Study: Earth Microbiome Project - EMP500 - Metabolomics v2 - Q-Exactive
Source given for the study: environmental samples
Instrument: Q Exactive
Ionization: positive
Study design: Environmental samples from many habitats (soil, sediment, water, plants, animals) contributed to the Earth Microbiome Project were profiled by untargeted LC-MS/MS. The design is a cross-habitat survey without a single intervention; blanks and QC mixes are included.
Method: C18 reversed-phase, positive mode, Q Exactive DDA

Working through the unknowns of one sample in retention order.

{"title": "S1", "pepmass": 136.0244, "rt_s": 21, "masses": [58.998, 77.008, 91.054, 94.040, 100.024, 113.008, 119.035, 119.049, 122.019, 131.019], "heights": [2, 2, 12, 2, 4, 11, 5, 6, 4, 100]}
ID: Likely magnesium adduct ion: MgC5H6NO2+.

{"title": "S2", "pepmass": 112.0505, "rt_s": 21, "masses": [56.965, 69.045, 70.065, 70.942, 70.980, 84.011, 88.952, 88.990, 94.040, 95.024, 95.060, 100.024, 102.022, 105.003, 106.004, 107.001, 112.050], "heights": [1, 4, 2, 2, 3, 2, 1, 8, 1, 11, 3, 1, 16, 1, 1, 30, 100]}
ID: Neutral losses: NH3 to 95.024, HNCO to 69.045. Assigned ions: 95.024 C4H3N2O+, 69.045 C3H5N2+. C4H6N3O+; most likely C4H5N3O as [M+H]+. No structure assigned.

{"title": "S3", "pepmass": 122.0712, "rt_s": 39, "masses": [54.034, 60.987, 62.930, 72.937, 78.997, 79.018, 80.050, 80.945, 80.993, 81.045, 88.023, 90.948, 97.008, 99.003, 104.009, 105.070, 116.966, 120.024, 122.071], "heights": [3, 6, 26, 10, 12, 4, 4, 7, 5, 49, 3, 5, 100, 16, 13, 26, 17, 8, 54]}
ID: The ion is C6H8N3+.

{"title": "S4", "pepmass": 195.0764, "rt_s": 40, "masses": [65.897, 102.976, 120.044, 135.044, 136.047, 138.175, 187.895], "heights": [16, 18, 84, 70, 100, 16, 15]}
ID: Neutral losses: C2H5NO2 to 120.044. Ion formula probably C9H11N2O3+.

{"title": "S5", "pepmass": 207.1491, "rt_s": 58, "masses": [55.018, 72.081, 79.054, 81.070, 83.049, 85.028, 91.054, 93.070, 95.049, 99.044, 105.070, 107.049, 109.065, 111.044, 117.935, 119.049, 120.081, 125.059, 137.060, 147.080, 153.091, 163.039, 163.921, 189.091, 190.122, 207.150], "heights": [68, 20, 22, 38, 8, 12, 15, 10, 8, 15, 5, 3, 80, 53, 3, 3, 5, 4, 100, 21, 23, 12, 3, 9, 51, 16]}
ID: Neutral losses: NH3 to 190.122. C12H19N2O+; most likely C12H18N2O as [M+H]+. No structure assigned. Class: Benzene and substituted derivatives.
Chance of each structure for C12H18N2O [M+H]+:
  N-(4-aminobutyl)-2-phenylacetamide, NCCCCNC(=O)Cc1ccccc1 (in silico), p=20%
  N-(4-aminobutyl)-4-methylbenzamide, Cc1ccc(C(=O)NCCCCN)cc1 (in silico), p=3%
  something else, p=77%

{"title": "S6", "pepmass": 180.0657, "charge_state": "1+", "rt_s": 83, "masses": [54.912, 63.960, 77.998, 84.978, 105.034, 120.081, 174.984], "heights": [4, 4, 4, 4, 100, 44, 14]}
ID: Neutral losses: C2H5NO2 to 105.034. Assigned ions: 105.034 C7H5O+, 77.998 C4NO+. Likely Hippuric acid, O=C(O)CNC(=O)c1ccccc1 (C9H9NO3, [M+H]+). Class: Benzene and substituted derivatives.
Chance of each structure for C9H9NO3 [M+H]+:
  Hippuric acid, O=C(O)CNC(=O)c1ccccc1, p=71%
  something else, p=29%

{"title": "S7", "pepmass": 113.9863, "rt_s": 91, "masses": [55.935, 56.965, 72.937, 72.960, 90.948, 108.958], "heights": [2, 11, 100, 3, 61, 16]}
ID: Reads as inorganic or metal-containing ion.

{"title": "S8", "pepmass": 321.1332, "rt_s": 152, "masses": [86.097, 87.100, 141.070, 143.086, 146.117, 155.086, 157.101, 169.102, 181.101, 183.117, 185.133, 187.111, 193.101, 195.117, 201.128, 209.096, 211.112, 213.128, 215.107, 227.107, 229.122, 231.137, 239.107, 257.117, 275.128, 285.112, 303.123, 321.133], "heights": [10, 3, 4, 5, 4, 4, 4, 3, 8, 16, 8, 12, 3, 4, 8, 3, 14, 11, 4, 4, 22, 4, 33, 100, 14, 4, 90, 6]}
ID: Neutral losses: H2O to 303.123, CH2O2 to 275.128, CH2O2 + H2O to 257.117. Low-mass fragments fit 86.097 C5H12N+.

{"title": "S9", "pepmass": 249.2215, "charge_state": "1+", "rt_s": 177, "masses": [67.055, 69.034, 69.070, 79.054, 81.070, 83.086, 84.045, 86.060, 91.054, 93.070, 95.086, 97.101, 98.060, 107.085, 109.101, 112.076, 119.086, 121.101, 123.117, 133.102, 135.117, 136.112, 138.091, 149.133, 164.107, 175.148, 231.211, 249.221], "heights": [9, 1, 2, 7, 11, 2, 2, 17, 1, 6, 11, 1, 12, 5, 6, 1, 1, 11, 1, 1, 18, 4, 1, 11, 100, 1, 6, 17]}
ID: Main product ions: 149.133 C11H17+, 135.117 C10H15+. The ion is C17H29O+. Some main peaks are unassigned, so the spectrum may be mixed.

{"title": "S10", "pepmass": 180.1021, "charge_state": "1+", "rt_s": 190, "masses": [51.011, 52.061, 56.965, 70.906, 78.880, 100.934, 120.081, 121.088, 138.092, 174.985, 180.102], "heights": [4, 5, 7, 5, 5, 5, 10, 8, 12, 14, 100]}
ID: Neutral losses: C2H2O to 138.092, C2H4O2 to 120.081. Fragments: 138.092 C8H12NO+, 120.081 C8H10N+. C10H14NO2+; most likely C10H13NO2 as [M+H]+. No structure assigned.

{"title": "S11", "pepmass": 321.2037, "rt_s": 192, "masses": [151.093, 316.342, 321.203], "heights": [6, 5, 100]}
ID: Ion formula probably C17H30NaO4+. Another ion of the same compound would help confirm this.

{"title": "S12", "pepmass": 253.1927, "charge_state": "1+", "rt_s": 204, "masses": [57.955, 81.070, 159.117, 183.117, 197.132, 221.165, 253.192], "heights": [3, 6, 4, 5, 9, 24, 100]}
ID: Low-mass fragments fit 159.117 C12H15+, 81.070 C6H9+.

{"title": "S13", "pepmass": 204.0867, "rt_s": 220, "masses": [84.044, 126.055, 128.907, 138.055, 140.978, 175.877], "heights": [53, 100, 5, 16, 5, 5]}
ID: Likely N-acetylglucosamine, CC(=O)NC1C(O)OC(CO)C(O)C1O or a close isomer (C8H15NO6, [M+H-H2O]+).
Chance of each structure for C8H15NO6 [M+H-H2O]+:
  N-acetylglucosamine, CC(=O)NC1C(O)OC(CO)C(O)C1O, p=22%
  N-Acetyl-D-Mannosamine, CC(=O)NC(C=O)C(O)C(O)C(O)CO, p=5%
  something else, p=73%

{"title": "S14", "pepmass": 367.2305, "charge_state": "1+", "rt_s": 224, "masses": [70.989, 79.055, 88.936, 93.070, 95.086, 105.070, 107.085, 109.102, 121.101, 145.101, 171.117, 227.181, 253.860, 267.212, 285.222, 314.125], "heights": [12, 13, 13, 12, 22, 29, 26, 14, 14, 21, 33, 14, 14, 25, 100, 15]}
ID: Low-mass fragments fit 107.085 C8H11+, 105.070 C8H9+, 95.086 C7H11+. Candidate ion formulas, none certain: C21H35O3S+, score 0.12.

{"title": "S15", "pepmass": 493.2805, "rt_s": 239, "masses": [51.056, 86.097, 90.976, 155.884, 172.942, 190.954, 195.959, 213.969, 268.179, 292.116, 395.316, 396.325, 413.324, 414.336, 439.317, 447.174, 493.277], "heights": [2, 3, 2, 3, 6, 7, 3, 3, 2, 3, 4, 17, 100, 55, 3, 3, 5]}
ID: Neutral losses: SO3 to 413.324. Ion formula probably C27H42NO5S+. The selected precursor is its M+1 isotope peak.

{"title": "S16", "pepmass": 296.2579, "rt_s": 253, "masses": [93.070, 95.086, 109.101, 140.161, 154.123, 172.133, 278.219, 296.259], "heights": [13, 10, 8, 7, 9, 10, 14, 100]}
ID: The ion is C18H34NO2+.

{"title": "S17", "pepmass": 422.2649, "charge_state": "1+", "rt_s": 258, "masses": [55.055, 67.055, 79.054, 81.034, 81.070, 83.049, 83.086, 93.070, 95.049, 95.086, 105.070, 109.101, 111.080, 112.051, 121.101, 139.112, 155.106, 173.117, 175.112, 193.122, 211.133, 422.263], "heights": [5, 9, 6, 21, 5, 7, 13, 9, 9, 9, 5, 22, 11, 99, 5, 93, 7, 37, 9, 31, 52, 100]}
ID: Candidate ion formulas, none certain: C22H36N3O5+, score 0.76. Top candidate: [M+H]+ of C22H35N3O5. Under C22H36N3O5+: fragment formulas: 211.133 C12H19O3+, 193.122 C12H17O2+, 173.117 C9H17O3+, 139.112 C9H15O+, 112.051 C4H6N3O+, 109.101 C8H13+.

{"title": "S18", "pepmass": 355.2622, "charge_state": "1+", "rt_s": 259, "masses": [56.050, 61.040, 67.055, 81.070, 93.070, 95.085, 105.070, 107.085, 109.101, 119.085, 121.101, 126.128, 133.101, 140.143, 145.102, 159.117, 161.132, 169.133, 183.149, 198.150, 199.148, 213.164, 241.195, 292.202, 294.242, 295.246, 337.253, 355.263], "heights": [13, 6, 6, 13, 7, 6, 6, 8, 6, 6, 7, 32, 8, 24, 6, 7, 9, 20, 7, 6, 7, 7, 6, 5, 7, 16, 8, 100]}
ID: Fragments: 337.253 C24H33O+, 161.132 C12H17+, 159.117 C12H15+, 133.101 C10H13+, 107.085 C8H11+, 81.070 C6H9+. Ion formula probably C24H35O2+.
Chance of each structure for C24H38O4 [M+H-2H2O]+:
  7alpha-hydroxy-3-oxo-5beta-cholan-24-oate, CC(CCC(=O)O)C1CCC2C3C(O)CC4CC(=O)CCC4(C)C3CCC12C, p=6%
  CC(CCC(=O)O)C1CCC2C3CC(=O)C4CC(O)CCC4(C)C3CCC12C, p=5%
  Apocholic acid, CC(CCC(=O)O)C1CCC2=C3CCC4CC(O)CCC4(C)C3CC(O)C21C, p=4%
  something else, p=85%

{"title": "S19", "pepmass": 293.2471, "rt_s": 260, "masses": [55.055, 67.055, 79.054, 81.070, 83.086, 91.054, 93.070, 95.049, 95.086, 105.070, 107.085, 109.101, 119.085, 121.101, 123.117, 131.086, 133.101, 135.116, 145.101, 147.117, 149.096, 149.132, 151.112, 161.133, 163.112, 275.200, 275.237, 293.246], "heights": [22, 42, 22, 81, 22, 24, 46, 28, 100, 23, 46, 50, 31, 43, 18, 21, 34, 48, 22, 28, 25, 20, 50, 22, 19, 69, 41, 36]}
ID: Neutral losses: H2O to 275.237. Main product ions: 151.112 C10H15O+, 135.116 C10H15+, 109.101 C8H13+, 107.085 C8H11+, 95.086 C7H11+, 81.070 C6H9+. Tentatively the lipid FA 18:3 methyl ester (C19H32O2, [M+H]+).
